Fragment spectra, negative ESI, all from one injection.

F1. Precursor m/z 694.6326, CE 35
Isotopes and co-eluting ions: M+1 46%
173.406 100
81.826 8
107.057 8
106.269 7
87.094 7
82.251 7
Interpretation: Ion formula C43H84NO5-; adduct and structure open. A better scan would help confirm this. Much of the strong signal is not assigned to this ion. Retention 10.1 min.

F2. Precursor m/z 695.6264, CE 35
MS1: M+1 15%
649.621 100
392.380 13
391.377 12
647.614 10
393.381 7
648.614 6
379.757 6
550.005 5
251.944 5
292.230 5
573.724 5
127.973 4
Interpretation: Reads as inorganic or metal-containing ion. Confidence 0.80. Retention 9.8 min.

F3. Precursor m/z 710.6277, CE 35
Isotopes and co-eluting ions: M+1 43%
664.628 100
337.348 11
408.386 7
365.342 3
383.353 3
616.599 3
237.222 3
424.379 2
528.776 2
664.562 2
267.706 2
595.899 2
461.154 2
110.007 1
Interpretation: Probably Cer 42:1;O3, C42H83NO4, as [M+HCOO]-. Confidence 0.77. Retention 10.2 min.
Peaks: 337.348: C23H45O- | 408.386: C26H50NO2- | 664.628: C42H82NO4- loss of CH2O2

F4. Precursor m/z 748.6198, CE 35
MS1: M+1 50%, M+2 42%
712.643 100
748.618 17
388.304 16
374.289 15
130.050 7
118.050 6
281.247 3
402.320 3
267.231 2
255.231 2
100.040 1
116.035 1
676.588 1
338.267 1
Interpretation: A weak lead: Cer 43:0;O5, C43H87NO6, [M+Cl]-. Confidence 0.63. Retention 9.7 min.
Peaks: 118.050: C4H8NO3- | 130.050: C5H8NO3- | 374.289: C20H40NO5- | 388.304: C21H42NO5- | 712.643: C43H86NO6- loss of HCl | 748.618: C43H87ClNO6- (precursor)

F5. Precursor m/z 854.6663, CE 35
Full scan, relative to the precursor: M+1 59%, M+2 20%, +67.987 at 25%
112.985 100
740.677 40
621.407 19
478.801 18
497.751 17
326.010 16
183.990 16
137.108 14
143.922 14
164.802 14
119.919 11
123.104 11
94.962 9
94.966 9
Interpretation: Best ion formula, uncertain: C47H93NNaO10-. Another ion of the same compound would help confirm this. Confidence 0.71. Retention 10.2 min.
Peaks: 112.985: C2H2NaO4- | 740.677: C45H90NO6-

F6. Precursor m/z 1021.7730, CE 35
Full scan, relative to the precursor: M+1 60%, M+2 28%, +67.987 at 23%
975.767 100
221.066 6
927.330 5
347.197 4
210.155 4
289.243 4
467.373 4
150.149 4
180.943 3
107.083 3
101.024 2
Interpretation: Best ion formula, uncertain: C56H109O15-. Confidence 0.71. Retention 9.9 min.
Peaks: 221.066: C8H13O7- | 347.197: C24H27O2- | 975.767: C55H107O13- loss of CH2O2

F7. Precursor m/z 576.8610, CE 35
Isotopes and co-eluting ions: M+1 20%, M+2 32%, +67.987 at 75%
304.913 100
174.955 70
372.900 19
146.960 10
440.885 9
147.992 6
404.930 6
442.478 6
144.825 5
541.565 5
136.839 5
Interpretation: Reads as inorganic or metal-containing ion. Confidence 0.80. Retention 9.8 min.

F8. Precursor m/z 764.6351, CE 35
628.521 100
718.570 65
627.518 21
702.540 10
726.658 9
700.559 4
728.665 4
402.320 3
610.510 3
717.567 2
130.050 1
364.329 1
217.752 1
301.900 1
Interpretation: Best ion formula, uncertain: C44H87NNaO7-. Another ion of the same compound would help confirm this. Confidence 0.77. The spectrum may be mixed. Retention 10.1 min.

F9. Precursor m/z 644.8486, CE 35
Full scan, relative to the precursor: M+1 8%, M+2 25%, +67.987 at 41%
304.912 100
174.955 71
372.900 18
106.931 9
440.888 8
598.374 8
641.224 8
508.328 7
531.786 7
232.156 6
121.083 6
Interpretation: Reads as inorganic or metal-containing ion. Confidence 0.80. Retention 9.8 min.

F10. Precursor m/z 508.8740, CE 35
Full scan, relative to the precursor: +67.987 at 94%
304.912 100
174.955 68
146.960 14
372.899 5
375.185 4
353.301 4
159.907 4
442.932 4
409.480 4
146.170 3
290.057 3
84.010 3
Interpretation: Reads as inorganic or metal-containing ion. Confidence 0.80. Retention 10.2 min.

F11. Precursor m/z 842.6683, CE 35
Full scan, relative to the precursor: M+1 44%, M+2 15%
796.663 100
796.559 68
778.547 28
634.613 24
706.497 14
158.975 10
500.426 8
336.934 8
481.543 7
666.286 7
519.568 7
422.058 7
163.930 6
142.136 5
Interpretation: Ion formula C48H92NO10-; adduct and structure open. A better scan would help confirm this. Confidence 0.94. Retention 9.5 min.
Peaks: 500.426: C29H58NO5- | 634.613: C41H80NO3- | 796.663: C47H90NO8- loss of CH2O2

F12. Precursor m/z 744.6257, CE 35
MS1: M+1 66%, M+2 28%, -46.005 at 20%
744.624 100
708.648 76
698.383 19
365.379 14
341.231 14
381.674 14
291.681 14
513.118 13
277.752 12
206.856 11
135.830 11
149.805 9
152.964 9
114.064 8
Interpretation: Losses from the precursor: HCl to 708.648. Candidate ion formulas, none certain: C44H87ClNO5-, score 0.13. Retention 9.8 min.

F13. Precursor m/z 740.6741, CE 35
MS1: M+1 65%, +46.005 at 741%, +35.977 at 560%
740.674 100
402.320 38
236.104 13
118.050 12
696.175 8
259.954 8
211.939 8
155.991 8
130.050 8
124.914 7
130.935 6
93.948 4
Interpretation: Ion formula C45H90NO6-; adduct and structure open. Another ion of the same compound would help confirm this. Retention 10.3 min.

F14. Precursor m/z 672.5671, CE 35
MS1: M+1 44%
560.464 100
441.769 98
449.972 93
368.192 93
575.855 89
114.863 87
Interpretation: Reads as inorganic or metal-containing ion. Confidence 0.65. Retention 9.6 min.

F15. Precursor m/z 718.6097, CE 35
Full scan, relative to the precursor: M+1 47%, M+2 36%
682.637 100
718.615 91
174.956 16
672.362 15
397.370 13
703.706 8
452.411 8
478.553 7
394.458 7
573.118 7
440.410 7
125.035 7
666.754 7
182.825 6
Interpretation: Candidate ion formulas, none certain: C42H85ClNO5-, score 0.09. Retention 9.5 min.

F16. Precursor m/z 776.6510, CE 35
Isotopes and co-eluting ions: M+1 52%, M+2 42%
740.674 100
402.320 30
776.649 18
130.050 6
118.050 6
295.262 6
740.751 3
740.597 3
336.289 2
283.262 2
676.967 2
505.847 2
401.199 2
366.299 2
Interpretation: A weak lead: Cer 45:0;O5, C45H91NO6, [M+Cl]-. Confidence 0.62. Retention 10.3 min.
Peaks: 118.050: C4H8NO3- | 130.050: C5H8NO3- | 295.262: C19H35O2- | 402.320: C22H44NO5- | 740.674: C45H90NO6- loss of HCl | 776.649: C45H91ClNO6- (precursor)

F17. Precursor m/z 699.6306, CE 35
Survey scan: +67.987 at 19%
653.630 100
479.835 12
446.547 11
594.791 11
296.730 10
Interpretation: Probably Cer 41:0;O3, C41H83NO4, as [M+HCOO]-. What was isolated is the M+1 isotope of that ion. Confidence 0.70. Retention 9.9 min.

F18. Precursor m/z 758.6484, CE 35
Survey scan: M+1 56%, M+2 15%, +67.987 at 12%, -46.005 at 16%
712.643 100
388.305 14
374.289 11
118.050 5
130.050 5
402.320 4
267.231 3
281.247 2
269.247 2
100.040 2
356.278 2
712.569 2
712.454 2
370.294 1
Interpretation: Best ion formula, uncertain: C44H88NO8-. Class: Sphingolipids. Confidence 0.78. Retention 9.7 min.
Peaks: 118.050: C4H8NO3- | 130.050: C5H8NO3- | 374.289: C20H40NO5- | 388.305: C21H42NO5- | 402.320: C22H44NO5- | 712.643: C43H86NO6- loss of CH2O2

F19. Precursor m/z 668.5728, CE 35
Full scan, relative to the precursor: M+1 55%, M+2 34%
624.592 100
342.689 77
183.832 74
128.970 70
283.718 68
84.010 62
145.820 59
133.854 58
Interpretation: Reads as inorganic or metal-containing ion. Confidence 0.65. Retention 9.5 min.

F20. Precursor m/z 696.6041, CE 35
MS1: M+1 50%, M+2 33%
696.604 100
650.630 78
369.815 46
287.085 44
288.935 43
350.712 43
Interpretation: Reads as inorganic or metal-containing ion. Confidence 0.65. Retention 10.0 min.

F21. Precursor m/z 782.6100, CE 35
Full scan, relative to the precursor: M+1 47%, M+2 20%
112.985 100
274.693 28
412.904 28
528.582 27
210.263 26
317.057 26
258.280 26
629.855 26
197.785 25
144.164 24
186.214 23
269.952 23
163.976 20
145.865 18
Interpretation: Best ion formula, uncertain: C43H85NNaO9-. Another ion of the same compound would help confirm this. Much of the strong signal is not assigned to this ion. Retention 9.6 min.

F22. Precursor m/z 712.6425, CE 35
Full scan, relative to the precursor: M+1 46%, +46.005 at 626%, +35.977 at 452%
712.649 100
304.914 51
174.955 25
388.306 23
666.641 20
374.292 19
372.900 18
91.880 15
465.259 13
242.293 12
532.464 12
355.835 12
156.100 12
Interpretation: Best ion formula, uncertain: C43H86NO6-. Retention 9.7 min.

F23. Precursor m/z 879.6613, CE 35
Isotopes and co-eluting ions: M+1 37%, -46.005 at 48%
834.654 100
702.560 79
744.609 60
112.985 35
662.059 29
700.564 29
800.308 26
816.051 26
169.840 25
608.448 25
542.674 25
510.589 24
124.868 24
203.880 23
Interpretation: Best ion formula, uncertain: C48H93N2NaO8P-. Another ion of the same compound would help confirm this. Retention 9.5 min.

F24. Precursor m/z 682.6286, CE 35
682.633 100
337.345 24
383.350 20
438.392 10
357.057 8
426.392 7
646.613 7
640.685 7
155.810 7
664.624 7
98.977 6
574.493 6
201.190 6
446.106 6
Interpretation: Ion formula C42H84NO5-; adduct and structure open. Class: Sphingolipids. A better scan would help confirm this. Confidence 0.94. The spectrum may be mixed. Retention 9.9 min.
Peaks: 337.345: C23H45O- | 383.350: C24H47O3- | 426.392: C26H52NO3- | 438.392: C27H52NO3- | 646.613: C42H80NO3- loss of 2 H2O | 664.624: C42H82NO4- loss of H2O | 682.633: C42H84NO5- (precursor)

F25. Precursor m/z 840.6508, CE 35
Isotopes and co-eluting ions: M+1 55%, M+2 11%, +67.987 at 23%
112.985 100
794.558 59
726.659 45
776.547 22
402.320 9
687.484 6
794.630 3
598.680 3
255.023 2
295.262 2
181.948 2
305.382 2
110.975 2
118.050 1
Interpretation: Best ion formula, uncertain: C46H91NNaO10-. Another ion of the same compound would help confirm this. Confidence 0.87. Retention 10.0 min.
Peaks: 112.985: C2H2NaO4- | 402.320: C22H44NO5- | 726.659: C44H88NO6-

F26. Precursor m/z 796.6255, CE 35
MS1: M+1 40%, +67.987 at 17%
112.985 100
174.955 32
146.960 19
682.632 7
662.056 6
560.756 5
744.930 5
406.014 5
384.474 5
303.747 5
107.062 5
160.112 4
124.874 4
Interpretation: Best ion formula, uncertain: C44H87NNaO9-. Another ion of the same compound would help confirm this. Confidence 0.73. Retention 9.9 min.
Peaks: 112.985: C2H2NaO4- | 160.112: C11H14N- | 682.632: C42H84NO5-

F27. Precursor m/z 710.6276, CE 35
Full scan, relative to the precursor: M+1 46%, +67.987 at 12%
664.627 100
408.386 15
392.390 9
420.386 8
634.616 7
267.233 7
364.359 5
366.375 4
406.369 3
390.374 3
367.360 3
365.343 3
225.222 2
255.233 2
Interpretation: A weak lead: Cer 42:1;O3, C42H83NO4, [M+HCOO]-. Confidence 0.54. Retention 9.5 min.
Peaks: 267.233: C17H31O2- | 364.359: C24H46NO- | 392.390: C26H50NO- | 408.386: C26H50NO2- | 420.386: C27H50NO2- | 634.616: C41H80NO3- loss of C2H4O3 | 664.627: C42H82NO4- loss of CH2O2

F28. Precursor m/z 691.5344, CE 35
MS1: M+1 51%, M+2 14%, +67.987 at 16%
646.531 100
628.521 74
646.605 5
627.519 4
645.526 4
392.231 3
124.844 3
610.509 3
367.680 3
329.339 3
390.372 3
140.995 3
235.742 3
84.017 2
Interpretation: Candidate ion formulas, none certain: C39H71N4O6-, score 0.13. Retention 10.2 min.

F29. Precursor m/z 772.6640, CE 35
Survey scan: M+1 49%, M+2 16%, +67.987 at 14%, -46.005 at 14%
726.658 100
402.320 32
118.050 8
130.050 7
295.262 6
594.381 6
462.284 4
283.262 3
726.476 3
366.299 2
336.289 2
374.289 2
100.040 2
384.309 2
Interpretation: Best ion formula, uncertain: C45H90NO8-. Class: Sphingolipids. Confidence 0.89. Retention 10.0 min.
Peaks: 118.050: C4H8NO3- | 130.050: C5H8NO3- | 295.262: C19H35O2- | 402.320: C22H44NO5- | 726.658: C44H88NO6- loss of CH2O2

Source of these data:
Species: Homo sapiens
Instrument: Obitrap ID-X Tribrid
This injection: material: tibial bone; decomposition stage: Skeletonised; method: HILIC, negative ESI, metabolomics; time: 834 days post-mortem; clinical group: deceased body donor
Dataset: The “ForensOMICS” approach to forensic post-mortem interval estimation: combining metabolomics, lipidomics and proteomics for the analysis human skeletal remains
